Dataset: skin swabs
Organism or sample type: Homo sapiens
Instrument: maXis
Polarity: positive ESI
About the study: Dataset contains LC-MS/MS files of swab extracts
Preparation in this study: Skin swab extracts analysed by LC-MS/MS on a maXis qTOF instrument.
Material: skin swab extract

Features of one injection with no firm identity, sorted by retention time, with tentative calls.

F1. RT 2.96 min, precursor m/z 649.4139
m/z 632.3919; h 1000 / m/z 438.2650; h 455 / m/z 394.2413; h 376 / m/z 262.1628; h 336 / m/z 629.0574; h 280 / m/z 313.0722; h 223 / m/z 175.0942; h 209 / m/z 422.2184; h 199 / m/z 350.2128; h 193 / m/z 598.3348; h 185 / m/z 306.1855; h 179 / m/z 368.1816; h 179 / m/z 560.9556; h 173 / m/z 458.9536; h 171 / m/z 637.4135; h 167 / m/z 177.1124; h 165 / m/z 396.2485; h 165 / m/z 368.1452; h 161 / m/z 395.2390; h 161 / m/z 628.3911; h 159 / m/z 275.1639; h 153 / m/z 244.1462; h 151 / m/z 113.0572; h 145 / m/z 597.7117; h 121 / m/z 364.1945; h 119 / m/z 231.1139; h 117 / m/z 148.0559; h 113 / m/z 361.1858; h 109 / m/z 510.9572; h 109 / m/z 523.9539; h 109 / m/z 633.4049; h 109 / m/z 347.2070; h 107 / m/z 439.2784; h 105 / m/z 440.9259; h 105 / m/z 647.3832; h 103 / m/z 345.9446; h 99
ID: Best ion formula, uncertain: C28H61N2O14+. Another ion of the same compound would help confirm this.

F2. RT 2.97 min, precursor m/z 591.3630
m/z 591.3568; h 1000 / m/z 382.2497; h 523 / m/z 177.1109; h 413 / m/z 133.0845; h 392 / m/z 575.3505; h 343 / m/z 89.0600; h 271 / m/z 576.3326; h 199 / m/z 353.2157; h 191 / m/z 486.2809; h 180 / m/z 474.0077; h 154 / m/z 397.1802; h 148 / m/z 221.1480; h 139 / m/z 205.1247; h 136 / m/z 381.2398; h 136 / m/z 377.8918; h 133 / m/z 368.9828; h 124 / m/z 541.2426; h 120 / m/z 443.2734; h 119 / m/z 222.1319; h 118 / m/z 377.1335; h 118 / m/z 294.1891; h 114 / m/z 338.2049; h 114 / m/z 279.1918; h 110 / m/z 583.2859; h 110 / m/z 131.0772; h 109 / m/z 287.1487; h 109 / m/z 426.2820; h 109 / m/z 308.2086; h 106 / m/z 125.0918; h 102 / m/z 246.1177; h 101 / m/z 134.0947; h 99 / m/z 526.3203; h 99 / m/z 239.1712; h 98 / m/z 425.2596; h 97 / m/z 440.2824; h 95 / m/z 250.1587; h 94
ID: Best ion formula, uncertain: C26H55O14+. A better scan would help confirm this.

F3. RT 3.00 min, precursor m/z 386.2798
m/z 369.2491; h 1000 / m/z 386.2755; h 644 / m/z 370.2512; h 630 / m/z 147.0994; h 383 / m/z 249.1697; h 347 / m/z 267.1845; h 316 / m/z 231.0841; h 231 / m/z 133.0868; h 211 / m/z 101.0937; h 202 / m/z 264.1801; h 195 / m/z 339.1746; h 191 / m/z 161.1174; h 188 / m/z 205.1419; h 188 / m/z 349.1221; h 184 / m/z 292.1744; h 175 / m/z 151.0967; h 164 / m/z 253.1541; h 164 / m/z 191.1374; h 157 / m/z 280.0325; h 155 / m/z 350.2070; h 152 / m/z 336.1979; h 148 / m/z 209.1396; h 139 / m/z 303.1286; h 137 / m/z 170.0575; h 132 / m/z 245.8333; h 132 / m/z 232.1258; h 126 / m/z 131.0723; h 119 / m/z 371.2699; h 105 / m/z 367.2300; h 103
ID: Candidate ion formulas, none certain: C23H36N3O2+, score 0.09. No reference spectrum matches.

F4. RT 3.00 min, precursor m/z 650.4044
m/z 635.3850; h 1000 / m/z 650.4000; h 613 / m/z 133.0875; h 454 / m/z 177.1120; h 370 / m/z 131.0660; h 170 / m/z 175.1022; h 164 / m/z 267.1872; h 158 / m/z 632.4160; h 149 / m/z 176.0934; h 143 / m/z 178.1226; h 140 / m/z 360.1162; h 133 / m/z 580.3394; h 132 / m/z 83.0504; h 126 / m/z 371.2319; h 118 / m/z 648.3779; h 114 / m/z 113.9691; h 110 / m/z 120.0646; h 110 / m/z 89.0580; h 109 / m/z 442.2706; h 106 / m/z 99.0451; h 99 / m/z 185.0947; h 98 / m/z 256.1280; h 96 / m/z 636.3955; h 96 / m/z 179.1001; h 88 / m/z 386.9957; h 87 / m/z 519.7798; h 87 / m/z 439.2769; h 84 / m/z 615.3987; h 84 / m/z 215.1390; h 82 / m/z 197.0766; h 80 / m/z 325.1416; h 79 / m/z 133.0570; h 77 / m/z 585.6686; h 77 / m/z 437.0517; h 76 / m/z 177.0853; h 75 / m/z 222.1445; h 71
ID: By mass alone: 120.0646 C4H10NO3+, 89.0580 C4H9O2+. No confident formula. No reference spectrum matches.

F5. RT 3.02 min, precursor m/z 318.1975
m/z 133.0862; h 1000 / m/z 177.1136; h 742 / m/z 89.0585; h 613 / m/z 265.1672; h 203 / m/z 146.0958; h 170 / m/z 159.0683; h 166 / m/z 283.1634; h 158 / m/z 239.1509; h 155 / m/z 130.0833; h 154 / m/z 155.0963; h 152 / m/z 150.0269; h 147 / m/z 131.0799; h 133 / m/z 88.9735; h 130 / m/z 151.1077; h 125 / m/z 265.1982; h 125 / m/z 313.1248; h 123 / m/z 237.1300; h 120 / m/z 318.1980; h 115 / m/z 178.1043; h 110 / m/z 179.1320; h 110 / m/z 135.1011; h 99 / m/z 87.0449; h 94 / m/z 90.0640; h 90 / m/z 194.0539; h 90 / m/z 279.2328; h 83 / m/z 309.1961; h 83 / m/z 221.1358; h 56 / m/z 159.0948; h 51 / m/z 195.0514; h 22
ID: By mass alone: 135.1011 C6H15O3+, 131.0799 C5H11N2O2+, 89.0585 C4H9O2+, 87.0449 C4H7O2+. No confident formula. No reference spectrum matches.

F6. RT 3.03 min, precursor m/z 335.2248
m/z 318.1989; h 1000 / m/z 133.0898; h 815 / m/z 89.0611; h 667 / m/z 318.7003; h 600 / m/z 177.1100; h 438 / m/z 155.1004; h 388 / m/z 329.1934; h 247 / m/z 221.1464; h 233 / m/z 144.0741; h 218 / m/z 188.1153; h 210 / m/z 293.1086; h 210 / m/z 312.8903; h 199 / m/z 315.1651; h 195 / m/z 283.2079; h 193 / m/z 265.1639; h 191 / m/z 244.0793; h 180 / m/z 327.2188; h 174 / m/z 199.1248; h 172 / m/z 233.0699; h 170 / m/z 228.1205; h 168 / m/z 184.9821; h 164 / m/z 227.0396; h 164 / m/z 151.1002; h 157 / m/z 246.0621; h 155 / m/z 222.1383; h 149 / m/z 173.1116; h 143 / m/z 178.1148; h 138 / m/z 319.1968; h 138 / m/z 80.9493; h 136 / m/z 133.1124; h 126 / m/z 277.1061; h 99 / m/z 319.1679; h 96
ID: Best ion formula, uncertain: C20H31O4+. A better scan would help confirm this. Much of the strong signal is not assigned to this ion.

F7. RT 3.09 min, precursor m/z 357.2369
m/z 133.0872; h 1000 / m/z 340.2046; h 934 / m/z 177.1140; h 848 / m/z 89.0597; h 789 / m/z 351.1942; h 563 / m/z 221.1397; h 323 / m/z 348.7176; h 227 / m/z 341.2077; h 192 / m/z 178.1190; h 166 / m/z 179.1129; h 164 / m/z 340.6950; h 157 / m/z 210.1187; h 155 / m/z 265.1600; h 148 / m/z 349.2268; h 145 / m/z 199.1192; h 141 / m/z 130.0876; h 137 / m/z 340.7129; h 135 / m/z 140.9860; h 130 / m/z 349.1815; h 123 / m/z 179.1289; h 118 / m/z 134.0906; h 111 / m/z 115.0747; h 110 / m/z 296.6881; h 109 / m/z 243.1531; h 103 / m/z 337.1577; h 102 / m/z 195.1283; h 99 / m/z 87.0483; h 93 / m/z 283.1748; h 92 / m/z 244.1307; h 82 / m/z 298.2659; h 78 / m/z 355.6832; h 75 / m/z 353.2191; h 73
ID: By mass alone: 130.0876 C6H12NO2+, 89.0597 C4H9O2+. No confident formula. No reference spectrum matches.

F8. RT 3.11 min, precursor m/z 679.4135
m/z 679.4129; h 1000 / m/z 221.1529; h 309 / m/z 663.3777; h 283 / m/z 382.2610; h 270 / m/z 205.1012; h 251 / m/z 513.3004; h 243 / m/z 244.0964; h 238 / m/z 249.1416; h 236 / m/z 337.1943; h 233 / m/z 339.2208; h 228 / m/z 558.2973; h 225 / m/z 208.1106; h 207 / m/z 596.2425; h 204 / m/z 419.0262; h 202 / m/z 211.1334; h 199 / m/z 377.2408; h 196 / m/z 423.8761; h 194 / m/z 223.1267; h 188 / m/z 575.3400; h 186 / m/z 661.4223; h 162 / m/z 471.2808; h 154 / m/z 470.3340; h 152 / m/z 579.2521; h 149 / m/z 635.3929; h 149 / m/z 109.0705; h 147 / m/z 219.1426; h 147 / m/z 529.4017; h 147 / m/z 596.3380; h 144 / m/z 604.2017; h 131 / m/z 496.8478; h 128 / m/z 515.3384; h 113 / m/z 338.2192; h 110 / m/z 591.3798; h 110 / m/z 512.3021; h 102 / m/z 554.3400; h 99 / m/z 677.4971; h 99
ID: Best ion formula, uncertain: C30H63O16+. A better scan would help confirm this.

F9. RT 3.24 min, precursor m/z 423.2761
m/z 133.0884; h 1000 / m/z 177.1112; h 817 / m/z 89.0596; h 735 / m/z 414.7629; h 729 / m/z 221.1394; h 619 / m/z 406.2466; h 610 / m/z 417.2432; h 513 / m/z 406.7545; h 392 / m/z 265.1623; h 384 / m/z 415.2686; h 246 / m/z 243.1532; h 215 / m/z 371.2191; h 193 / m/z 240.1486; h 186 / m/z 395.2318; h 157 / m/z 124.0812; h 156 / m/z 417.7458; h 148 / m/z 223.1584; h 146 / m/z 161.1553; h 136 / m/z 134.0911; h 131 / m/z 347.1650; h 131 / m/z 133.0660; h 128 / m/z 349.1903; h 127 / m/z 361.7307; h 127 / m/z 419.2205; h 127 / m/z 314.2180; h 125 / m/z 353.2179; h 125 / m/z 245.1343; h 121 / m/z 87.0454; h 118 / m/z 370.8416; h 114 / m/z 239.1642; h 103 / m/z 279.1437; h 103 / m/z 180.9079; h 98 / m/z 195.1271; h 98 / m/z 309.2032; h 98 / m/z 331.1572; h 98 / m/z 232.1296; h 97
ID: Losses from the precursor: NH3 to 406.2466. By mass alone: 161.1553 C9H21O2+, 89.0596 C4H9O2+, 87.0454 C4H7O2+. No confident formula. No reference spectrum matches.

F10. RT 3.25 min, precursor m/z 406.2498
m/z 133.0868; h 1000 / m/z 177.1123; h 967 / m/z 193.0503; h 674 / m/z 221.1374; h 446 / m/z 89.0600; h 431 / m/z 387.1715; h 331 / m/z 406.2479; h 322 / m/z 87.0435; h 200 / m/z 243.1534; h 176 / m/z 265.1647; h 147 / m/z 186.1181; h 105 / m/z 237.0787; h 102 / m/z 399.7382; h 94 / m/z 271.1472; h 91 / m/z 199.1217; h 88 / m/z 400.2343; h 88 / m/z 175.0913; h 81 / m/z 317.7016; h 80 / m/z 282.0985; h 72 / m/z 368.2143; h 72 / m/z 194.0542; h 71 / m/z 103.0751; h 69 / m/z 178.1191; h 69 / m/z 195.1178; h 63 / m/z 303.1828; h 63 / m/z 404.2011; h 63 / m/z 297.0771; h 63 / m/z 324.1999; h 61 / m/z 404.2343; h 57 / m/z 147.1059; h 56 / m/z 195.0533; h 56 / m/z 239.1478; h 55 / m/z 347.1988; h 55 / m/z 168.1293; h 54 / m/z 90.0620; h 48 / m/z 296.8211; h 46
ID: By mass alone: 89.0600 C4H9O2+, 87.0435 C4H7O2+. No confident formula. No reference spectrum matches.

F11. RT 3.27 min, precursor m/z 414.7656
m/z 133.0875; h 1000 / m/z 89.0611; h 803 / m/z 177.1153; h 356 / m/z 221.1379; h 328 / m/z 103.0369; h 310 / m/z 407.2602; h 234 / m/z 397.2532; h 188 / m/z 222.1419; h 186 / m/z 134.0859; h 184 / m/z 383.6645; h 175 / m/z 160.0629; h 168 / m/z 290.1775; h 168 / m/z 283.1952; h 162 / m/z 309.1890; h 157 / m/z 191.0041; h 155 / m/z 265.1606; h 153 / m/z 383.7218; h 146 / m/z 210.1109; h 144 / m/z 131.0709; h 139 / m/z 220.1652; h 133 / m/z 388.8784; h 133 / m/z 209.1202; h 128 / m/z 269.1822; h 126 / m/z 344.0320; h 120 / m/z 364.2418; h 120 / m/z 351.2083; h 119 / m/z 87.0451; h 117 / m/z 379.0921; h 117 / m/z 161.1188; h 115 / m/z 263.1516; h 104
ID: Losses from the precursor: CH5N to 383.7218. By mass alone: 103.0369 C4H7O3+, 89.0611 C4H9O2+, 87.0451 C4H7O2+. No confident formula. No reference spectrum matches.

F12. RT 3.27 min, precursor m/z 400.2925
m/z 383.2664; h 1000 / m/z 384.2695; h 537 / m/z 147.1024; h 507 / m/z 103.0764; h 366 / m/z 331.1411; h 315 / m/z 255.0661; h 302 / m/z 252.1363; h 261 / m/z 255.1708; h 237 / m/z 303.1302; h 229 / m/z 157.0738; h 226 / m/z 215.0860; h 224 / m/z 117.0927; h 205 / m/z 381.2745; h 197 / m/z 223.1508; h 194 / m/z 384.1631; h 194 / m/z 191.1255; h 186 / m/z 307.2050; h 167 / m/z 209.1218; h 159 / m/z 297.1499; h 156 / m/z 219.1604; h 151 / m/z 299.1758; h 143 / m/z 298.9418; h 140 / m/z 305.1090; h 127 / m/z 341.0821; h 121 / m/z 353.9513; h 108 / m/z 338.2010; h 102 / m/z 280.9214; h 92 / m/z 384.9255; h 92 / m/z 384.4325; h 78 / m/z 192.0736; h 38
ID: Losses from the precursor: NH3 to 383.2664. By mass alone: 117.0927 C6H13O2+. No confident formula. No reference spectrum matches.

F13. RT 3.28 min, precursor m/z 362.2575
m/z 326.2320; h 1000; ion C18H32NO4+ (loss of 2 H2O) / m/z 327.2343; h 316 / m/z 362.2537; h 233; ion C18H36NO6+ precursor / m/z 308.2193; h 197 / m/z 344.2448; h 161; ion C18H34NO5+ (loss of H2O) / m/z 193.1546; h 125 / m/z 251.1928; h 106 / m/z 193.0442; h 98 / m/z 95.0848; h 91; ion C7H11+ / m/z 242.0481; h 78 / m/z 242.1443; h 78 / m/z 264.8856; h 74 / m/z 360.1975; h 73 / m/z 233.1922; h 72; ion C16H25O+ / m/z 360.2528; h 67 / m/z 243.1588; h 63; ion C13H23O4+ / m/z 310.2420; h 63 / m/z 76.0519; h 62 / m/z 154.0933; h 62 / m/z 197.1566; h 62 / m/z 228.1528; h 62 / m/z 173.1251; h 60 / m/z 279.1913; h 60 / m/z 241.1637; h 57 / m/z 345.2466; h 57 / m/z 216.1190; h 56 / m/z 109.0981; h 53 / m/z 190.1160; h 52 / m/z 203.1179; h 49 / m/z 346.4245; h 33 / m/z 287.1283; h 22 / m/z 358.7865; h 20 / m/z 163.0757; h 18 / m/z 244.1499; h 18 / m/z 330.3866; h 17 / m/z 326.3096; h 15
ID: Ion C18H36NO6+, likely [M+H]+ of C18H35NO6; structure open. A better scan would help confirm this.
Candidates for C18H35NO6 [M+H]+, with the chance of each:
  O=C(O)CNC(=O)CCCCCCCC(O)C(O)CCCCCCO (in silico) (0.17)
  other (0.83)

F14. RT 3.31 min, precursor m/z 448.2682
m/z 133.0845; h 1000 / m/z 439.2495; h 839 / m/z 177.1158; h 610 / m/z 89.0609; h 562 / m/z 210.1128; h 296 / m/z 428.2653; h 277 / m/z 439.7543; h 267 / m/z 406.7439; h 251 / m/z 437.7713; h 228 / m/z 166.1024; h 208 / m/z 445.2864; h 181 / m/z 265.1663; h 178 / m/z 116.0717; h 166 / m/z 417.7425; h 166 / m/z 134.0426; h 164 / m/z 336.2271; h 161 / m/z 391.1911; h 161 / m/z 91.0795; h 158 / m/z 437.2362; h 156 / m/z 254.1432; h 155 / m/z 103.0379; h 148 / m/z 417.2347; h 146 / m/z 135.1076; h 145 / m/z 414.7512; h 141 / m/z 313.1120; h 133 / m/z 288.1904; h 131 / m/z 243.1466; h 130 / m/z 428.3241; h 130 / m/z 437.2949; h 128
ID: Losses from the precursor: HF to 428.2653. By mass alone: 116.0717 C5H10NO2+, 103.0379 C4H7O3+, 89.0609 C4H9O2+. No confident formula. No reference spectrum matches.

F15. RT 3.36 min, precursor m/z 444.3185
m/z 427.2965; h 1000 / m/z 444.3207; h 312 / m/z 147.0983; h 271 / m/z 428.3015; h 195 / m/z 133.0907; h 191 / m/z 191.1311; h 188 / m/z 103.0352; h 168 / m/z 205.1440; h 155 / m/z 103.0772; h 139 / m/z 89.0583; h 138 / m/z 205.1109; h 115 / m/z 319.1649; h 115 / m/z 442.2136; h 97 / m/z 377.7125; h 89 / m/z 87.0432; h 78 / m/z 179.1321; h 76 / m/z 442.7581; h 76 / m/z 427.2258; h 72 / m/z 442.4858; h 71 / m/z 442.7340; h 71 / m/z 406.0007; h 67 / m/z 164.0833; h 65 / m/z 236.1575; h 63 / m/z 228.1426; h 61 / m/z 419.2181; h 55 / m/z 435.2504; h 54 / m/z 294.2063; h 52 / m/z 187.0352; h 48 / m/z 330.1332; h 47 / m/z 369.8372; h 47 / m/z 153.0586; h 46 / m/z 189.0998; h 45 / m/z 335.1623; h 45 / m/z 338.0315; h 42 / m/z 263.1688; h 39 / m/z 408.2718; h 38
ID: By mass alone: 89.0583 C4H9O2+, 87.0432 C4H7O2+. No confident formula. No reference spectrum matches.

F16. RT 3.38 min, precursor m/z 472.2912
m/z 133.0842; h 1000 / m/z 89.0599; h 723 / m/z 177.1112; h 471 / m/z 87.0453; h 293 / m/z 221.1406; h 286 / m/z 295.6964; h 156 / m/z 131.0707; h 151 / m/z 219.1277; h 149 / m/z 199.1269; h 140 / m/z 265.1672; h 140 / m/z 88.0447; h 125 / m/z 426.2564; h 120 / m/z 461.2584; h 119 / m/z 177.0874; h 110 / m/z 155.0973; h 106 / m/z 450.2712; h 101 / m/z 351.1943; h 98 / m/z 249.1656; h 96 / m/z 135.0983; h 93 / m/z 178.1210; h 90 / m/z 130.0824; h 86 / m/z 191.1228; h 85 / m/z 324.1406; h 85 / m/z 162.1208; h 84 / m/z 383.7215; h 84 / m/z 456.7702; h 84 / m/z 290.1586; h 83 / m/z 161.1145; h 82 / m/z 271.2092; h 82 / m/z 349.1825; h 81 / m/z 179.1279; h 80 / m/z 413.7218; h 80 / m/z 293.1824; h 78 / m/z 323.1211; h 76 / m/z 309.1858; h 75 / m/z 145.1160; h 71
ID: By mass alone: 89.0599 C4H9O2+, 87.0453 C4H7O2+. No confident formula. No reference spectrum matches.
